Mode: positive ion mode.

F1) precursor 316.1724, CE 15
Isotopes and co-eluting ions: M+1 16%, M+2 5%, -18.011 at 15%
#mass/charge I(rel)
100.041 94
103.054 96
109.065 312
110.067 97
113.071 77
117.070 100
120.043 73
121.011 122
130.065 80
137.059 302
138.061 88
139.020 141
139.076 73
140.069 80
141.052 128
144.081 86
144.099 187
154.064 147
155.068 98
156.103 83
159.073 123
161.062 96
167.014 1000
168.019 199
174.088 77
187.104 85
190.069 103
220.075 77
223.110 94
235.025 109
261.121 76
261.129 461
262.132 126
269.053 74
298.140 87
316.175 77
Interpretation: Ion formula C15H26NO6+; adduct and structure open. This scan alone may not settle the call. RT 2.0 min.

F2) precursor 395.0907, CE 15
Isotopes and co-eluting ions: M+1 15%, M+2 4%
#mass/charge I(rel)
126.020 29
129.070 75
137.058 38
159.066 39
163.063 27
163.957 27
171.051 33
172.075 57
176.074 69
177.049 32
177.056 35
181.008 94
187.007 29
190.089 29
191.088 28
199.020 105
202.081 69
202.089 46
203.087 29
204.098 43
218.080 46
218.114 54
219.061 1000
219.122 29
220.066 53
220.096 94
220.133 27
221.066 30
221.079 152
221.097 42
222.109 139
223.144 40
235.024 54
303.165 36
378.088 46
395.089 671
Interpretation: Losses from the precursor: C6H8O6 to 219.061. Fragments with one fitting formula: 129.070 C10H9+. Ranked ion formulas (unconfirmed): C17H19N2O7S+ (score 0.34, explains 100%). RT 2.1 min.

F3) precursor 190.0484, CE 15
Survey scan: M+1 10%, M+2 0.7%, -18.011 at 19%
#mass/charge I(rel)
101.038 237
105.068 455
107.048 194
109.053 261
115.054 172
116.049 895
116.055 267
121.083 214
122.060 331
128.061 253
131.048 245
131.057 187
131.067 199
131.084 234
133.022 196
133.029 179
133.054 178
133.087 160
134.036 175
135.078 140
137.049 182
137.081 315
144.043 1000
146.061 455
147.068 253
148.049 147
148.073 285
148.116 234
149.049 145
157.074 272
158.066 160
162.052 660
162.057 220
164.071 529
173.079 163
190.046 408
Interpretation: Ion formula C10H8NO3+; adduct and structure open. This scan alone may not settle the call. RT 2.1 min.

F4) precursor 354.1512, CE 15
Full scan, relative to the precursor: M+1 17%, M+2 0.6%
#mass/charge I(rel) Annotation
110.059 339 C6H8NO+
133.052 318
134.085 289
135.091 384
137.057 639
149.037 428
151.037 378
157.033 267
160.110 378
162.090 283
163.034 305
163.040 331 C9H7O3+ loss of C8H17NO4
163.087 500
164.107 295 C10H14NO+ loss of C7H10O6
172.989 278
176.067 478
178.048 461
178.087 456 C10H12NO2+ loss of C7H12O5
179.027 320
179.033 362 C9H7O4+ loss of C8H17NO3
179.067 250
180.079 278
180.085 262
180.101 1000 C10H14NO2+ loss of C7H10O5
182.116 339
188.143 272 C13H18N+ loss of C4H6O7
189.094 268
190.101 306
193.088 495 C11H13O3+ loss of C6H11NO4
198.990 267
199.036 333
205.050 456 C11H9O4+ loss of C6H15NO3
215.068 272
241.160 311
292.096 306
354.156 332 C17H24NO7+ precursor
Interpretation: Ion formula probably C17H24NO7+. This scan alone may not settle the call. RT 2.1 min.

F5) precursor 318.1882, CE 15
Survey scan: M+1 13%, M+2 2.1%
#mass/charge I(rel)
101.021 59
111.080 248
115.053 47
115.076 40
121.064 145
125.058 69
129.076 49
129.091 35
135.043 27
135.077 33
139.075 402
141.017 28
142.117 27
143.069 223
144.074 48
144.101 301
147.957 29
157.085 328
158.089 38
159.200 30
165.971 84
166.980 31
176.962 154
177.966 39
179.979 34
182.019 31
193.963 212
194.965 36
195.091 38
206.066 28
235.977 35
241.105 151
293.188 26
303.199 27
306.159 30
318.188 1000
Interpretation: Ranked ion formulas (unconfirmed): C15H28NO6+ (score 0.20, explains 55%). RT 2.1 min.

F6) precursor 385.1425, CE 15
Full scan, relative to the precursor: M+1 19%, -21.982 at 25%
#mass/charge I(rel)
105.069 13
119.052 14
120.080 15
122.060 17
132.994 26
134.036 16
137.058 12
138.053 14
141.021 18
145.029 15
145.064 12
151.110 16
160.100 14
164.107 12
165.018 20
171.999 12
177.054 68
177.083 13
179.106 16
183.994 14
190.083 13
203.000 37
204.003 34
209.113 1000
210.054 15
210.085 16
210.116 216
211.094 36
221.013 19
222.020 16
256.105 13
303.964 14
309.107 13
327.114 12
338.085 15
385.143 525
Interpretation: Losses from the precursor: C6H8O6 to 209.113. Ranked ion formulas (unconfirmed): C17H25N2O6S+ (score 0.11, explains 96%). RT 2.2 min.

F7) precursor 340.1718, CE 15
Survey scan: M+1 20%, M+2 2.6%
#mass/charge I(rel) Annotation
105.069 64 C8H9+
107.048 39
107.086 63 C8H11+
115.979 39
117.069 69
122.060 70 C7H8NO+
133.065 43 C9H9O+
137.060 109 C8H9O2+
146.060 46 C9H8NO+ loss of C6H19NaO5
148.051 38
150.089 43 C7H13NNaO+ loss of C8H14O5
151.075 52 C9H11O2+ loss of C6H16NNaO4
160.072 41
161.063 57
163.074 114 C8H12NaO2+ loss of C7H15NO4
163.080 43
164.069 1000 C7H11NNaO2+ loss of C8H16O4
165.072 90
165.094 60
166.032 68
166.083 48 C7H13NNaO2+ loss of C8H14O4
170.061 82 C11H8NO+ loss of C4H19NaO5
173.105 42
180.103 43 C10H14NO2+ loss of C5H13NaO4
210.157 36
214.051 50
232.018 36
241.030 64
255.032 41
265.063 44
279.143 42
281.099 57 C12H18NaO6+ loss of C3H9N
283.041 76
304.145 48
313.774 37
340.171 38 C15H27NNaO6+ precursor
Interpretation: Tentatively the lipid CAR 8:1;O2 (C15H27NO6, [M+Na]+). This ion alone may not settle the call. RT 2.2 min.

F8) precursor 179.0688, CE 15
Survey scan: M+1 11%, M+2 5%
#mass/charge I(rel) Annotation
100.956 49
108.042 76
108.068 56
118.038 117
119.036 47
119.049 94 C8H7O+ loss of C2H4O2
120.007 167
120.080 51
121.028 45 C7H5O2+ loss of C3H6O
121.083 43
122.036 191
125.069 45
128.048 111
132.091 49
133.065 49 C9H9O+ loss of CH2O2
134.058 43
135.045 69 C8H7O2+ loss of C2H4O
136.045 85
136.051 134
137.059 1000 C8H9O2+ loss of C2H2O
137.087 51
138.064 117
141.068 51
141.090 53
142.159 51
143.048 56
150.057 72
150.062 77
163.038 64 C9H7O3+ loss of CH4
164.046 236
164.106 49
165.051 83
165.069 91
168.066 45
176.062 82
179.067 447
Interpretation: Ion formula probably C10H11O3+. RT 2.3 min.

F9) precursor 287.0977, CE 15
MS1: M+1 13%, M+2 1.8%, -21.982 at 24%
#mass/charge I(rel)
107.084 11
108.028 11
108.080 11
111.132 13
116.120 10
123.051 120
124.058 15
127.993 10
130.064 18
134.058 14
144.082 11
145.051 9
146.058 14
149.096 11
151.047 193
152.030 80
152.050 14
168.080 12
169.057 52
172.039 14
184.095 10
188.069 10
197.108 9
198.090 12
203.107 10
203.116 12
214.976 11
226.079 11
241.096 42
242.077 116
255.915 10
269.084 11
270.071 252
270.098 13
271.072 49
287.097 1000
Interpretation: Losses from the precursor: NH3 to 270.071, CH3NO to 242.077. Ranked ion formulas (unconfirmed): C10H15N4O6+ (score 0.54, explains 75%); C8H16N4NaO6+ (score 0.45, explains 69%). Top candidate: [M+H]+ of C10H14N4O6. Under C10H15N4O6+: peaks explained: 270.071 C10H12N3O6+, 242.077 C9H12N3O5+, 203.116 C7H15N4O3+, 108.080 C7H10N+. RT 2.3 min.

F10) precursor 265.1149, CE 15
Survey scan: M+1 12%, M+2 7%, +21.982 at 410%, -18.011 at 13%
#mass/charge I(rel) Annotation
102.054 23
129.065 55
130.049 1000 C5H8NO3+ loss of C6H10NNaO
131.052 64
136.075 120 C8H10NO+ loss of C3H8NNaO3
147.075 24
Interpretation: C11H18N2NaO4+; most likely C11H18N2O4 as [M+Na]+. No structure assigned. This ion alone may not settle the call. RT 2.3 min.

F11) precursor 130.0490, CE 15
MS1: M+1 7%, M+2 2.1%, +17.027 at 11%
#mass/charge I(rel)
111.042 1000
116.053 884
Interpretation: Ion formula probably C5H8NO3+. Possibly formed in the source. RT 2.3 min.

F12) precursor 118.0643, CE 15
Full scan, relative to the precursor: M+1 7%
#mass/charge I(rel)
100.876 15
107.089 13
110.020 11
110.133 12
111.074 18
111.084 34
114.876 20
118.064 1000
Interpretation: Ion formula probably C8H8N+. This ion alone may not settle the call. RT 2.3 min.

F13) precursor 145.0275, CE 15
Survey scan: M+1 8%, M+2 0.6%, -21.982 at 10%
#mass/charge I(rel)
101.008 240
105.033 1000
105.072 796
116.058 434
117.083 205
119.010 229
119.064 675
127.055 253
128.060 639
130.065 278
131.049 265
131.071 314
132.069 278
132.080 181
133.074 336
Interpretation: Ion formula probably C9H5O2+. Possibly formed in the source. Some main peaks are unassigned, so the spectrum may be mixed. RT 2.4 min.

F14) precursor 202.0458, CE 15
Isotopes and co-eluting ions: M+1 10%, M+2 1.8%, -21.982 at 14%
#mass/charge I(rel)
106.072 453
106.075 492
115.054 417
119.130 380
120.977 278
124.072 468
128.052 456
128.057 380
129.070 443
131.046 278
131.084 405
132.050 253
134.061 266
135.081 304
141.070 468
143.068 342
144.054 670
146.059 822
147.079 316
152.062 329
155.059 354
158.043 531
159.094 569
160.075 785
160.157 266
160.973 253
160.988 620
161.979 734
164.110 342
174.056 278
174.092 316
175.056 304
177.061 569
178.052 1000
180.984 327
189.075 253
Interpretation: Fragments with one fitting formula: 141.070 C11H9+, 129.070 C10H9+. RT 2.4 min.

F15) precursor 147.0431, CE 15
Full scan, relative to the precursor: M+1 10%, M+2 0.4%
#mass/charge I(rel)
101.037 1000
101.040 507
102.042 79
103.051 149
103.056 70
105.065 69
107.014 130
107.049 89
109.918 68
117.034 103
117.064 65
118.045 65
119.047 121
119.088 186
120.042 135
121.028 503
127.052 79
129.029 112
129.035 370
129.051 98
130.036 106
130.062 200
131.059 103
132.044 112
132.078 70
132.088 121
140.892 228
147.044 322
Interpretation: Ion formula probably C9H7O2+. RT 2.4 min.

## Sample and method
Mass spectrometer: Waters SYNAPT G2-S
